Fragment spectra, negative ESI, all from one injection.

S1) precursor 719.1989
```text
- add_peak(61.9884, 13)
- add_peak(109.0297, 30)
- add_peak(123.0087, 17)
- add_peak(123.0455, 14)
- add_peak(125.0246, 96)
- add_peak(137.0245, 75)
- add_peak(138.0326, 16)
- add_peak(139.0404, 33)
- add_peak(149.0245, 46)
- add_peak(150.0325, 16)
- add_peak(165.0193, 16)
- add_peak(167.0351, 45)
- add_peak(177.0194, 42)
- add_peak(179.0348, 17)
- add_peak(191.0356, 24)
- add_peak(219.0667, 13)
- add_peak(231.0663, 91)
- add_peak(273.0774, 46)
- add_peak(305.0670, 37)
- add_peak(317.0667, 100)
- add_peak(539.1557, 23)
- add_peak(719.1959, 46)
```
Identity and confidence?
Best ion formula, uncertain: C37H35O15-. (p = 0.85). CE 27.5.
Annotated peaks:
  109.0297: C6H5O2-
  123.0455: C7H7O2-
  125.0246: C6H5O3-
  137.0245: C7H5O3-
  138.0326: C7H6O3-•
  139.0404: C7H7O3-
  149.0245: C8H5O3-
  150.0325: C8H6O3-•
  165.0193: C8H5O4-
  167.0351: C8H7O4-
  177.0194: C9H5O4-
  179.0348: C9H7O4-
  191.0356: C10H7O4-
  219.0667: C12H11O4-
  231.0663: C13H11O4-
  273.0774: C15H13O5-
  305.0670: C15H13O7-
  317.0667: C16H13O7-
  539.1557: C28H27O11-
  719.1959: C37H35O15- (precursor)

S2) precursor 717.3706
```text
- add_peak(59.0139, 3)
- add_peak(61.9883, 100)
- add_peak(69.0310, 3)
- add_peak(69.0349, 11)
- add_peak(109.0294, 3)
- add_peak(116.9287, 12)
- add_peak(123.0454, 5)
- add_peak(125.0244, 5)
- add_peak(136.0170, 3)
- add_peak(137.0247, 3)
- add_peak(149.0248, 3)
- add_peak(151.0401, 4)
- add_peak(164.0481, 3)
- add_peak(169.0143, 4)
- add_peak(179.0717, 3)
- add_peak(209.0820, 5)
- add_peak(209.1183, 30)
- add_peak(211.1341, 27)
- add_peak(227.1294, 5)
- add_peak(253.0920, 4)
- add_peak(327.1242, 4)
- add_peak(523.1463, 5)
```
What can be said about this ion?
Fragments with one fitting formula: 125.0244 C6H5O3-, 123.0454 C7H7O2-, 69.0349 C4H5O-. No confident formula. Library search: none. CE 27.5.

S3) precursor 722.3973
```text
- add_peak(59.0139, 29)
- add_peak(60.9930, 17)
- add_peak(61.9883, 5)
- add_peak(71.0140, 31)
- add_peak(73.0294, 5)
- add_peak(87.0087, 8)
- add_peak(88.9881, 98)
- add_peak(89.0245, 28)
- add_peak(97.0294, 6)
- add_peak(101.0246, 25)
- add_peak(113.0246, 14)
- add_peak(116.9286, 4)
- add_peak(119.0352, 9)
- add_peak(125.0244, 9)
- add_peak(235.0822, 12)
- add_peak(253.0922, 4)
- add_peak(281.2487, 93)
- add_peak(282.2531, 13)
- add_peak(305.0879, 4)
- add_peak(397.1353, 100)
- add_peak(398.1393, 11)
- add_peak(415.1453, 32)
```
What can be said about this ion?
Fragments with one fitting formula: 125.0244 C6H5O3-, 119.0352 C4H7O4-, 113.0246 C5H5O3-, 101.0246 C4H5O3-, 97.0294 C5H5O2-, 89.0245 C3H5O3-, 87.0087 C3H3O3-, 73.0294 C3H5O2-, 71.0140 C3H3O2-, 59.0139 C2H3O2-. Often a marker: 89.0245 (lactate); isomers are possible. No confident formula. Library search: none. CE 27.5.

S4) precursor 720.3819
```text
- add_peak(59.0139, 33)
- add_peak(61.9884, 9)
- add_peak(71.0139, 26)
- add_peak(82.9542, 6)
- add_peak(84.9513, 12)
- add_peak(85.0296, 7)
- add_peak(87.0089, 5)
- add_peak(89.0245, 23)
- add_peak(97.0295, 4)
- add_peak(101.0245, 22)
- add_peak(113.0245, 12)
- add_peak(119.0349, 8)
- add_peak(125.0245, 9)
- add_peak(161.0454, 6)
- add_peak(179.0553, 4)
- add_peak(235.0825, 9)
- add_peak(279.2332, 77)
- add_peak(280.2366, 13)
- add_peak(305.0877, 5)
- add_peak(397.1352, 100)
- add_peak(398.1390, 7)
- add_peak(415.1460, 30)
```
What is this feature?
Fragments with one fitting formula: 125.0245 C6H5O3-, 113.0245 C5H5O3-, 101.0245 C4H5O3-, 89.0245 C3H5O3-, 87.0089 C3H3O3-, 85.0296 C4H5O2-, 71.0139 C3H3O2-, 59.0139 C2H3O2-. Often a marker: 89.0245 (lactate); isomers are possible. No confident formula. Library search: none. CE 27.5.

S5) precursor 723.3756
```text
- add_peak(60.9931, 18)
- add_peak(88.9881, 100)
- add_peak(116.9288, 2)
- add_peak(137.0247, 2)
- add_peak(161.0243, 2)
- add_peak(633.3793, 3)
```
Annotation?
Tentative formulas, best first: C41H55O11- (score 0.70, explains 93%). Top candidate: [M-H]- of C41H56O11. Under C41H55O11-: fragments: 88.9881 C2HO4-, 60.9931 CHO3-. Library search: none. CE 27.5.

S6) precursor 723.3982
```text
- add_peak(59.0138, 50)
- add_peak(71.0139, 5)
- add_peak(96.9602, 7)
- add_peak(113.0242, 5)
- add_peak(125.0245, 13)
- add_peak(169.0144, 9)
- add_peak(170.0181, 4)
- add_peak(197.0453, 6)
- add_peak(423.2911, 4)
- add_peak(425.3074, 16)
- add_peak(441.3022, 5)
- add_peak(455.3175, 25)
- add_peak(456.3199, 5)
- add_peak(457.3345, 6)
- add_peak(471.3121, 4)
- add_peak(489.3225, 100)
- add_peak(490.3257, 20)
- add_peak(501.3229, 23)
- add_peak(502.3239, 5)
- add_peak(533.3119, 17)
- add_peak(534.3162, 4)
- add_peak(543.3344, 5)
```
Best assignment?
Best ion formula, uncertain: C38H59O13-. (p = 0.63). CE 27.5.
Annotated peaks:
  59.0138: C2H3O2-
  71.0139: C3H3O2-
  113.0242: C5H5O3-
  125.0245: C6H5O3-
  169.0144: C7H5O5-
  197.0453: C9H9O5-
  425.3074: C28H41O3-
  441.3022: C28H41O4-
  455.3175: C29H43O4-
  457.3345: C29H45O4-
  471.3121: C29H43O5-
  489.3225: C29H45O6-
  501.3229: C30H45O6-
  533.3119: C30H45O8-
  543.3344: C32H47O7-

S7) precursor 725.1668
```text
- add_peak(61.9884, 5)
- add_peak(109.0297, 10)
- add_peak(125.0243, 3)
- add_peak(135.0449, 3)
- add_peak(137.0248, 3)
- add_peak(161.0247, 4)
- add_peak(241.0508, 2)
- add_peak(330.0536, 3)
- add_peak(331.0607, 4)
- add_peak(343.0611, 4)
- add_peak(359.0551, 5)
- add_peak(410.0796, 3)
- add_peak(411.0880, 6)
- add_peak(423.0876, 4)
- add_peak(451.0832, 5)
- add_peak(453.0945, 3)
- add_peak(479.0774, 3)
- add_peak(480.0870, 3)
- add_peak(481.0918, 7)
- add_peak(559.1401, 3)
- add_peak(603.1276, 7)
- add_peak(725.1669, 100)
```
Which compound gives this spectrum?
Best ion formula, uncertain: C42H29O12-. (p = 0.73). CE 27.5.
Annotated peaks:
  109.0297: C6H5O2-
  125.0243: C6H5O3-
  135.0449: C8H7O2-
  137.0248: C7H5O3-
  161.0247: C9H5O3-
  241.0508: C14H9O4-
  331.0607: C20H11O5-
  343.0611: C21H11O5-
  410.0796: C25H14O6-•
  411.0880: C25H15O6-
  423.0876: C26H15O6-
  451.0832: C27H15O7-
  479.0774: C28H15O8-
  480.0870: C28H16O8-•
  481.0918: C28H17O8-
  559.1401: C34H23O8-
  725.1669: C42H29O12- (precursor)

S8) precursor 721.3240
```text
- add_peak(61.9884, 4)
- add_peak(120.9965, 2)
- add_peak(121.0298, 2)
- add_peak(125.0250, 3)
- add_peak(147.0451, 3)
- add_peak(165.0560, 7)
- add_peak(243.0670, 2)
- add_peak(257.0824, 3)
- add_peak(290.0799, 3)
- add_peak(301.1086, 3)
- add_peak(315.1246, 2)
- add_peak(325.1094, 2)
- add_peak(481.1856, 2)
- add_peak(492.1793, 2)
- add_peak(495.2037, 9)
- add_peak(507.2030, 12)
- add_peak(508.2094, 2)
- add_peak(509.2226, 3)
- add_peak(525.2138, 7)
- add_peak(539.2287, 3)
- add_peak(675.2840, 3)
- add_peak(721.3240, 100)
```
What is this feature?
Precursor loses C2H6O to 675.2840. Fragments with one fitting formula: 125.0250 C6H5O3-. Tentative formulas, best first: C41H45N4O8- (score 0.13, explains 96%). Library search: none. CE 27.5.

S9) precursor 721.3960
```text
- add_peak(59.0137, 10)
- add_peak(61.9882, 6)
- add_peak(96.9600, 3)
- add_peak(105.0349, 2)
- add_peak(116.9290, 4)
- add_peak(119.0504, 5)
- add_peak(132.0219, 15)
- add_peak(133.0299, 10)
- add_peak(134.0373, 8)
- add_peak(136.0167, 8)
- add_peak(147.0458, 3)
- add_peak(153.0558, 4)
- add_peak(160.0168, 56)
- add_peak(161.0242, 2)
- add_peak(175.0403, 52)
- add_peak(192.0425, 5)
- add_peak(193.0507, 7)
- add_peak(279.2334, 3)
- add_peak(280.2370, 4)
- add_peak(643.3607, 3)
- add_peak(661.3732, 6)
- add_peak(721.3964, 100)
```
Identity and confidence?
Best ion formula, uncertain: C42H57O10-. (p = 0.80). CE 27.5.
Annotated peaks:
  59.0137: C2H3O2-
  105.0349: C7H5O-
  119.0504: C8H7O-
  133.0299: C8H5O2-
  134.0373: C8H6O2-•
  136.0167: C7H4O3-•
  147.0458: C9H7O2-
  153.0558: C8H9O3-
  161.0242: C9H5O3-
  175.0403: C10H7O3-
  193.0507: C10H9O4-
  279.2334: C18H31O2-
  661.3732: C40H53O8- loss of C2H4O2
  721.3964: C42H57O10- (precursor)

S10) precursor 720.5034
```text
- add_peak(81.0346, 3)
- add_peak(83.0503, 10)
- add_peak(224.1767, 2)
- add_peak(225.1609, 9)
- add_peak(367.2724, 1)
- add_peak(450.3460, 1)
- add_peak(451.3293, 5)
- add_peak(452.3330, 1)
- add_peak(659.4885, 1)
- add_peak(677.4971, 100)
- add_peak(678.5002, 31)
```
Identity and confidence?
Precursor loses HNCO to 677.4971. Fragments with one fitting formula: 83.0503 C5H7O-. No confident formula. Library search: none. CE 27.5.

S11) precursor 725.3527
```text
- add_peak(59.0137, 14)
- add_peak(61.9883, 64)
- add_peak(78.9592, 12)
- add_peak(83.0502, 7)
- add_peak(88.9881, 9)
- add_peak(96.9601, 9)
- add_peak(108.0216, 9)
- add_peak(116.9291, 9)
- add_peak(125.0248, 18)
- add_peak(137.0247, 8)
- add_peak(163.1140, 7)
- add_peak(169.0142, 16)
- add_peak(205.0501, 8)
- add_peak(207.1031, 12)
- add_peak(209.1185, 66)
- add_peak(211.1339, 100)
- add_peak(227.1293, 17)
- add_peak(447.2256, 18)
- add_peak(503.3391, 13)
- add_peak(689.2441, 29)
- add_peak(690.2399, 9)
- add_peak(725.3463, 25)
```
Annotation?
Best ion formula, uncertain: C34H58ClO14-. (p = 0.51). CE 27.5.
Annotated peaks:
  59.0137: C2H3O2-
  78.9592: CClO2-
  83.0502: C5H7O-
  88.9881: C2HO4-
  125.0248: C6H5O3-
  137.0247: C7H5O3-
  163.1140: C11H15O-
  169.0142: C7H5O5-
  205.0501: C11H9O4-
  207.1031: C12H15O3-
  209.1185: C12H17O3-
  211.1339: C12H19O3-
  227.1293: C12H19O4-
  447.2256: C21H35O10-
  725.3463: C34H58ClO14- (precursor)

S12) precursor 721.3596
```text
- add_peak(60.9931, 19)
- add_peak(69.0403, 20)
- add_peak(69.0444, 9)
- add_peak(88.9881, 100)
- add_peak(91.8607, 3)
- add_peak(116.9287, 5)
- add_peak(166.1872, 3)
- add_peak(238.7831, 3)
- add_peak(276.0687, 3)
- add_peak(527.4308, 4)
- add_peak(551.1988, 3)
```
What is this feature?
Tentative formulas, best first: C41H53O11- (score 0.24, explains 41%). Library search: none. CE 27.5.

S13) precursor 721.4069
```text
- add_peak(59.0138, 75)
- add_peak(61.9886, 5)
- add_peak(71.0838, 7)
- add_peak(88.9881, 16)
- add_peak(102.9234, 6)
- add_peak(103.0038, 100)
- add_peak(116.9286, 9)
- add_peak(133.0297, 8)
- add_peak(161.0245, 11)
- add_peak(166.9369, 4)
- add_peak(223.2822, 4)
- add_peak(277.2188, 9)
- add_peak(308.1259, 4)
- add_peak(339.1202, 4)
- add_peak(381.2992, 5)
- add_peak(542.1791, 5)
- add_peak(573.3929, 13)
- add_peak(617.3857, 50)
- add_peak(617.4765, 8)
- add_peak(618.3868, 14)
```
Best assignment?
Fragments with one fitting formula: 103.0038 C3H3O4-, 59.0138 C2H3O2-. No confident formula. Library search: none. CE 27.5.

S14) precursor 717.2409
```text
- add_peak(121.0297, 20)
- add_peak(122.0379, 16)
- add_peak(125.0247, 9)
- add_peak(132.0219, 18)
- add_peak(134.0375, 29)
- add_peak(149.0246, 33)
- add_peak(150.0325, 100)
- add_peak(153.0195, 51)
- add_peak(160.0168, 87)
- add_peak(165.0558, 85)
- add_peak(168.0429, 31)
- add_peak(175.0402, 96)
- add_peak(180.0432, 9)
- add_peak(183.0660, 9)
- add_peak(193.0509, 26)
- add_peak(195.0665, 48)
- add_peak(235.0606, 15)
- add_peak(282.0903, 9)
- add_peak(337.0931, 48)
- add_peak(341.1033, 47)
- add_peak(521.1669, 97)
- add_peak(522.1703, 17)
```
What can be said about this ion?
Best ion formula, uncertain: C35H41O16-. (p = 0.82). CE 27.5.
Annotated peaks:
  121.0297: C7H5O2-
  122.0379: C7H6O2-•
  125.0247: C6H5O3-
  134.0375: C8H6O2-•
  149.0246: C8H5O3-
  150.0325: C8H6O3-•
  153.0195: C7H5O4-
  165.0558: C9H9O3-
  168.0429: C8H8O4-•
  175.0402: C10H7O3-
  183.0660: C9H11O4-
  193.0509: C10H9O4-
  195.0665: C10H11O4-
  235.0606: C12H11O5-
  337.0931: C16H17O8-
  341.1033: C19H17O6-
  521.1669: C25H29O12-

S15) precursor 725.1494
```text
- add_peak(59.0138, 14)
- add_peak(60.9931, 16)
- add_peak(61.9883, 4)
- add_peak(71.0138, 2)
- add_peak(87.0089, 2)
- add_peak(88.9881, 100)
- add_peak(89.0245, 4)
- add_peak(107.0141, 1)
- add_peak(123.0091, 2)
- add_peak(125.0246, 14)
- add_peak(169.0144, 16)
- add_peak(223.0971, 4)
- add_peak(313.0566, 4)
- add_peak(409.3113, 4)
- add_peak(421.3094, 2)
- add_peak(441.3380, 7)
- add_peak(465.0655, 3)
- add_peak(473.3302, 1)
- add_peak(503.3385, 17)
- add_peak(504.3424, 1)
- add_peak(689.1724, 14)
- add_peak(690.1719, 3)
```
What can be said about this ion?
Best ion formula, uncertain: C32H34ClO17-. (p = 0.60). CE 27.5.
Annotated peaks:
  59.0138: C2H3O2-
  60.9931: CHO3-
  88.9881: C2HO4-
  125.0246: C6H5O3-
  169.0144: C7H5O5-
  689.1724: C32H33O17- loss of HCl

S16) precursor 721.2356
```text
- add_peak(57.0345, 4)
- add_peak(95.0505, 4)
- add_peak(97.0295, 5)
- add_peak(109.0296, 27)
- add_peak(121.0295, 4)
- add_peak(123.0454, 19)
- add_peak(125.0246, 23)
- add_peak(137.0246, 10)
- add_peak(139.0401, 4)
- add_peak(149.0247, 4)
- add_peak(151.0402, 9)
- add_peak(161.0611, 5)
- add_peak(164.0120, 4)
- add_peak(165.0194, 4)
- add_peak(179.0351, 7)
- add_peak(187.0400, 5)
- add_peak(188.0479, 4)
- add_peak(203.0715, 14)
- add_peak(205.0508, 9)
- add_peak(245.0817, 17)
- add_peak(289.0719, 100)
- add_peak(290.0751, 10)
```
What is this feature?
Best ion formula, uncertain: C34H41O17-. (p = 0.86). CE 27.5.
Annotated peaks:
  57.0345: C3H5O-
  97.0295: C5H5O2-
  109.0296: C6H5O2-
  121.0295: C7H5O2-
  123.0454: C7H7O2-
  125.0246: C6H5O3-
  137.0246: C7H5O3-
  149.0247: C8H5O3-
  151.0402: C8H7O3-
  161.0611: C10H9O2-
  165.0194: C8H5O4-
  179.0351: C9H7O4-
  187.0400: C11H7O3-
  203.0715: C12H11O3-
  205.0508: C11H9O4-
  245.0817: C14H13O4-
  289.0719: C15H13O6-

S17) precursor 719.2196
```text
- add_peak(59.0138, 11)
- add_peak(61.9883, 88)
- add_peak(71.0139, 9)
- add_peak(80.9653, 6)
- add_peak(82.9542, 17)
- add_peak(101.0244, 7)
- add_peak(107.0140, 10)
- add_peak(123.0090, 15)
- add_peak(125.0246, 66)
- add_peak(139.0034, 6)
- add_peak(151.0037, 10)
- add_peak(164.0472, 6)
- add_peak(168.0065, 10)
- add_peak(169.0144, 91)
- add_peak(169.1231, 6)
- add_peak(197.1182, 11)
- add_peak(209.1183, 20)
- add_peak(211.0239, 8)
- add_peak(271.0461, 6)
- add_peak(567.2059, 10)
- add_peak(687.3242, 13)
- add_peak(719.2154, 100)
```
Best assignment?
Fragments with one fitting formula: 125.0246 C6H5O3-, 101.0244 C4H5O3-, 71.0139 C3H3O2-, 59.0138 C2H3O2-. No confident formula. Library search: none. CE 27.5.

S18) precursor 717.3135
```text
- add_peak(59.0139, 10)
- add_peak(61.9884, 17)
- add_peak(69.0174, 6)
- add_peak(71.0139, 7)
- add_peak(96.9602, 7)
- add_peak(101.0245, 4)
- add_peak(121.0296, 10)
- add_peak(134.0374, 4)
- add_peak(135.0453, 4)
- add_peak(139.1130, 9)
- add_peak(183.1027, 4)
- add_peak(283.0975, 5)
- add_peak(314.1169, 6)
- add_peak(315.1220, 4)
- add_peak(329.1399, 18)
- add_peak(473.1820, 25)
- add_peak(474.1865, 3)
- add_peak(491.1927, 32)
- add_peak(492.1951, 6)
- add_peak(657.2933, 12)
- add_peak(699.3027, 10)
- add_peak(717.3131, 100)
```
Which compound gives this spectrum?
Precursor loses H2O to 699.3027, C2H4O2 to 657.2933. Fragments with one fitting formula: 139.1130 C9H15O-, 101.0245 C4H5O3-, 71.0139 C3H3O2-, 59.0139 C2H3O2-. Tentative formulas, best first: C38H45N4O10- (score 0.24, explains 92%). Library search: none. CE 27.5.

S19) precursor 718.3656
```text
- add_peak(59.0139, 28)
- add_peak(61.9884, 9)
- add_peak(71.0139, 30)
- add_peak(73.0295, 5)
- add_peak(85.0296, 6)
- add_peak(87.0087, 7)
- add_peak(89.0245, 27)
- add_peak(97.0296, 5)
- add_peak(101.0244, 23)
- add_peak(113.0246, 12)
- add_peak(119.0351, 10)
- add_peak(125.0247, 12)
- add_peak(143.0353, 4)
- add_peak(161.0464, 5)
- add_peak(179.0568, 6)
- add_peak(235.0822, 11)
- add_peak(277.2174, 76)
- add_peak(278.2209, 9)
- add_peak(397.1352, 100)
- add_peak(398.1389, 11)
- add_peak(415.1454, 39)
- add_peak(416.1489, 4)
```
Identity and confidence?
Tentative formulas, best first: C34H56NO15- (score 0.86, explains 92%). Under C34H56NO15-: fragments: 415.1454 C15H27O13-, 397.1352 C15H25O12-, 277.2174 C18H29O2-, 235.0822 C9H15O7-, 179.0568 C6H11O6-, 161.0464 C6H9O5-, 143.0353 C6H7O4-, 125.0247 C6H5O3-, 119.0351 C4H7O4-, 113.0246 C5H5O3-, 101.0244 C4H5O3-, 97.0296 C5H5O2-, 89.0245 C3H5O3-, 87.0087 C3H3O3-, 85.0296 C4H5O2-, 73.0295 C3H5O2-, 71.0139 C3H3O2-, 59.0139 C2H3O2-. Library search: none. CE 27.5.

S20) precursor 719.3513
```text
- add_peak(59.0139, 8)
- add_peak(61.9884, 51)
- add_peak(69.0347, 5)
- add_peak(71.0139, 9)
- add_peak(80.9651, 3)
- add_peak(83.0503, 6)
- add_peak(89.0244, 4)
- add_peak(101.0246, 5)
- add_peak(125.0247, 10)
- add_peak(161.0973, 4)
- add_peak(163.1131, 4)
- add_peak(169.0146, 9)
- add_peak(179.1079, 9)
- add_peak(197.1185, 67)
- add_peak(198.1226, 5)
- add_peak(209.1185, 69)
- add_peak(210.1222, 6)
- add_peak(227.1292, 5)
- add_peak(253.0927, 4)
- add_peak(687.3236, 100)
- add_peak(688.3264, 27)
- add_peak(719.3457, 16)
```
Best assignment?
Best ion formula, uncertain: C34H55O16-. (p = 0.59). CE 27.5.
Annotated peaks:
  59.0139: C2H3O2-
  69.0347: C4H5O-
  71.0139: C3H3O2-
  83.0503: C5H7O-
  101.0246: C4H5O3-
  125.0247: C6H5O3-
  161.0973: C11H13O-
  163.1131: C11H15O-
  169.0146: C7H5O5-
  179.1079: C11H15O2-
  197.1185: C11H17O3-
  209.1185: C12H17O3-
  227.1292: C12H19O4-
  687.3236: C33H51O15- loss of CH4O
  719.3457: C34H55O16- (precursor)

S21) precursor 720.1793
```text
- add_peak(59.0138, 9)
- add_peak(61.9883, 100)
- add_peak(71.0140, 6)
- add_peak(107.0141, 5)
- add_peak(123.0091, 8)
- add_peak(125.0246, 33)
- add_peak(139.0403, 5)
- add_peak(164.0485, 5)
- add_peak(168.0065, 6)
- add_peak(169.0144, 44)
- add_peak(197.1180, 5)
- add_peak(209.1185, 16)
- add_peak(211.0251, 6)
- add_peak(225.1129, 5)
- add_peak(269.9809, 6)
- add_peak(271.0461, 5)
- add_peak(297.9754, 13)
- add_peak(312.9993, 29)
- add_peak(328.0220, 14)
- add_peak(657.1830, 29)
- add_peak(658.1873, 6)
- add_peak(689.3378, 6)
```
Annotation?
Fragments with one fitting formula: 139.0403 C7H7O3-, 125.0246 C6H5O3-, 71.0140 C3H3O2-, 59.0138 C2H3O2-. No confident formula. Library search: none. CE 27.5.

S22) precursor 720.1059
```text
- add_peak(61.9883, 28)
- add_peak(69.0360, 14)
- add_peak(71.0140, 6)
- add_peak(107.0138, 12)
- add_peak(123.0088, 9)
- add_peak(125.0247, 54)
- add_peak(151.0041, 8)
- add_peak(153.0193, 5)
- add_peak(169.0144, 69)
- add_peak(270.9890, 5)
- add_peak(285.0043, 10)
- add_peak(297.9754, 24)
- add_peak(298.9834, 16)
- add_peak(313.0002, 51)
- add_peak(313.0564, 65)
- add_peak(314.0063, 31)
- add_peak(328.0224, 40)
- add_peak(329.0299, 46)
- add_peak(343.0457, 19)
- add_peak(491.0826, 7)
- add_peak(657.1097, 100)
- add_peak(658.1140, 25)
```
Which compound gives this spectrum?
Fragments with one fitting formula: 125.0247 C6H5O3-, 71.0140 C3H3O2-. No confident formula. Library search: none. CE 27.5.

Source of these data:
Source given for the study: Callistemon rigidus
Instrument: Q Exactive
Data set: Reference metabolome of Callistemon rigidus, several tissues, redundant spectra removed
